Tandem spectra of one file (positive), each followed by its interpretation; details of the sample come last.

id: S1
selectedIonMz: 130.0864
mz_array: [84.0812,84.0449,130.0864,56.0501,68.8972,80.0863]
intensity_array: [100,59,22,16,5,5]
Tentatively Pipecolic acid, O=C(O)C1CCCCN1 (C6H11NO2, [M+H]+). Class: Carboxylic acids and derivatives. Observed at 223 s. Collision energy 57.
Structure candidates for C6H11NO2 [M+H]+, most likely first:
  70% Pipecolic acid, O=C(O)C1CCCCN1
  30% other
Annotated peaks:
  130.0864 C6H12NO2+ precursor
  84.0812 C5H10N+ (loss of CH2O2)
  84.0449 C4H6NO+ (loss of C2H6O)
  56.0501 C3H6N+ (loss of C3H6O2)

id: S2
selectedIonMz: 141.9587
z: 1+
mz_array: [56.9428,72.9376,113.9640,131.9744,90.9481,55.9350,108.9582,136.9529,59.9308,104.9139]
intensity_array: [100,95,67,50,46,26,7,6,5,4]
Likely inorganic or metal-containing ion. Observed at 222 s. Collision energy 57.

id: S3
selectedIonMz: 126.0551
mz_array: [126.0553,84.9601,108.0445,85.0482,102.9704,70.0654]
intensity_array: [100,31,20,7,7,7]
Best ion formula, uncertain: C6H8NO2+. Observed at 220 s. Collision energy 57.

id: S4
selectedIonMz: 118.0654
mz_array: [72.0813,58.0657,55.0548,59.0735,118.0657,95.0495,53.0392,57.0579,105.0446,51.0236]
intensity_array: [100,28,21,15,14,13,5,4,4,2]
The ion is C8H8N+. Some main peaks are unassigned, so the spectrum may be mixed. The spectrum may be mixed. Observed at 220 s. Collision energy 57.

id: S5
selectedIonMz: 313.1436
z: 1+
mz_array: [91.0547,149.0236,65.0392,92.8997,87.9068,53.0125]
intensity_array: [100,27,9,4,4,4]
Likely Benzyl butyl phthalate, CCCCOC(=O)c1ccccc1C(=O)OCc1ccccc1 or a close isomer (C19H20O4, [M+H]+). Class: Benzene and substituted derivatives. Observed at 220 s. Collision energy 57.
Structure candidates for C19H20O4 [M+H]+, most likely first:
  85% Benzyl butyl phthalate, CCCCOC(=O)c1ccccc1C(=O)OCc1ccccc1
  15% other
Annotated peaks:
  149.0236 C8H5O3+ (loss of C11H16O)
  91.0547 C7H7+
  65.0392 C5H5+

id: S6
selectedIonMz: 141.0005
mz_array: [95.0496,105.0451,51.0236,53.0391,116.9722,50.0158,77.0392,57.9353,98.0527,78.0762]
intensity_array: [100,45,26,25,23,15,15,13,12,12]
The ion is C6H5O2S+. Some main peaks are unassigned, so the spectrum may be mixed. Observed at 222 s. Collision energy 57.

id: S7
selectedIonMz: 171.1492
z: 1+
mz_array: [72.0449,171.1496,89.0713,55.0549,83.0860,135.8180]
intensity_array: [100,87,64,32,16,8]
Tentatively 3-Cyclohexyl-1,1-dimethylurea, CN(C)C(=O)NC1CCCCC1 (C9H18N2O, [M+H]+). Observed at 220 s. Collision energy 57.
Structure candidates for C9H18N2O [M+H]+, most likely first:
  52% 3-Cyclohexyl-1,1-dimethylurea, CN(C)C(=O)NC1CCCCC1
  48% other
Annotated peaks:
  171.1496 C9H19N2O+ precursor
  89.0713 C3H9N2O+ (loss of C6H10)
  83.0860 C6H11+ (loss of C3H8N2O)
  72.0449 C3H6NO+ (loss of C6H13N)
  55.0549 C4H7+ (loss of C5H12N2O)

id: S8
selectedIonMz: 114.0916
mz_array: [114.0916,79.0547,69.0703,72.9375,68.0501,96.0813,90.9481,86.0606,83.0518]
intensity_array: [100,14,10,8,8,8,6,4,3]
Tentatively Caprolactam, OC1=NCCCCC1 (C6H11NO, [M+H]+). Observed at 220 s. Collision energy 57.
Structure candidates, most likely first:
  65% Caprolactam, OC1=NCCCCC1 as [M+H]+
  4% Aminocaproic acid, NCCCCCC(=O)O as [M+H-H2O]+
  31% other
Annotated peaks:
  114.0916 C6H12NO+ precursor
  96.0813 C6H10N+ (loss of H2O)
  86.0606 C4H8NO+ (loss of C2H4)
  79.0547 C6H7+ (loss of H2O + NH3)
  69.0703 C5H9+ (loss of CH3NO)
  68.0501 C4H6N+ (loss of C2H6O)

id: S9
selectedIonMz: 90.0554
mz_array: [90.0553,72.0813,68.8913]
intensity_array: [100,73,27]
The ion is C3H8NO2+. This scan alone may not settle the call. Observed at 219 s. Collision energy 57.

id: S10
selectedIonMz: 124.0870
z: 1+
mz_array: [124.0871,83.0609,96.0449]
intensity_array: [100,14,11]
The ion is C6H10N3+. This scan alone may not settle the call. Observed at 221 s. Collision energy 57.
Annotated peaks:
  124.0871 C6H10N3+ precursor
  83.0609 C4H7N2+ (loss of C2H3N)

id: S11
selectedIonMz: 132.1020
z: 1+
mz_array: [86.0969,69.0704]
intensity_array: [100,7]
Likely formula C6H13NO2 ([M+H]+, ion C6H14NO2+). Observed at 221 s. Collision energy 57.
Structure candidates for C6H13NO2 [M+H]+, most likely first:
  27% Leucine, CC(C)CC(N)C(=O)O
  5% Norleucine, CCCCC(N)C(=O)O
  68% other
Annotated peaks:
  86.0969 C5H12N+ (loss of CH2O2)
  69.0704 C5H9+ (loss of CH5NO2)

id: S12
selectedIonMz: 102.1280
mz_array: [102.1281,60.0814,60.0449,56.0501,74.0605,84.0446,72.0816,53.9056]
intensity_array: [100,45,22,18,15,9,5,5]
The ion is C6H16N+. Observed at 221 s. Collision energy 57.

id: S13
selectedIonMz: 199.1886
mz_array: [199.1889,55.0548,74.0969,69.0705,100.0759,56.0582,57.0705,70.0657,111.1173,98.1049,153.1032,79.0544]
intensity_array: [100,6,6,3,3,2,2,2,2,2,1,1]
[M+H]+ of C12H23NO, probably Azacyclotridecan-2-one, O=C1CCCCCCCCCCCN1. What was isolated is the M+1 isotope of that ion. Observed at 222 s. Collision energy 57.

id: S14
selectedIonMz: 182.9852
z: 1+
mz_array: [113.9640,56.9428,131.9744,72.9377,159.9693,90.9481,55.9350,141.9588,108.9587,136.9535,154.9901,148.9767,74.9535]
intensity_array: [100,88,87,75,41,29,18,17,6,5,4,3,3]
Likely inorganic or metal-containing ion. Observed at 222 s. Collision energy 57.

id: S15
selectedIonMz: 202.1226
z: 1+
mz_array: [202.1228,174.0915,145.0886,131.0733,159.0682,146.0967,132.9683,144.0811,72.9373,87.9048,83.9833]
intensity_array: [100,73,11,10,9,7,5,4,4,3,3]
Tentatively 6-ethoxy-2,4-dimethylquinoline, CCOc1ccc2nc(C)cc(C)c2c1 (C13H15NO, [M+H]+). Observed at 222 s. Collision energy 57.
Structure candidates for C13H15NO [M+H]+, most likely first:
  66% 6-ethoxy-2,4-dimethylquinoline, CCOc1ccc2nc(C)cc(C)c2c1
  34% other
Annotated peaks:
  202.1228 C13H16NO+ precursor
  174.0915 C11H12NO+ (loss of C2H4)
  159.0682 C10H9NO+•
  146.0967 C10H12N+ (loss of C3H4O)
  145.0886 C10H11N+•
  144.0811 C10H10N+ (loss of C3H6O)
  131.0733 C9H9N+•

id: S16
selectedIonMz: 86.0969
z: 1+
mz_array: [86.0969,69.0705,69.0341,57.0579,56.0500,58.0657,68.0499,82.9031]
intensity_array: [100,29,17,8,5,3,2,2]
Likely formula C5H11N ([M+H]+, ion C5H12N+). Observed at 219 s. Collision energy 57.
Structure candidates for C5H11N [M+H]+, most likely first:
  15% pentan-2-imine, CCCC(C)=N
  10% Piperidine, C1CCNCC1
  75% other
Annotated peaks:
  86.0969 C5H12N+ precursor
  69.0705 C5H9+ (loss of NH3)
  58.0657 C3H8N+ (loss of C2H4)
  56.0500 C3H6N+ (loss of C2H6)

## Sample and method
Acquired on: Thermo Q Exactive HF hybrid Orbitrap
Run type: medium control
Treatment: Tramadolhydrochloride
Material: bacterial growth medium
Medium: Brain Heart Infusion
Dose: 20 µM
Sample: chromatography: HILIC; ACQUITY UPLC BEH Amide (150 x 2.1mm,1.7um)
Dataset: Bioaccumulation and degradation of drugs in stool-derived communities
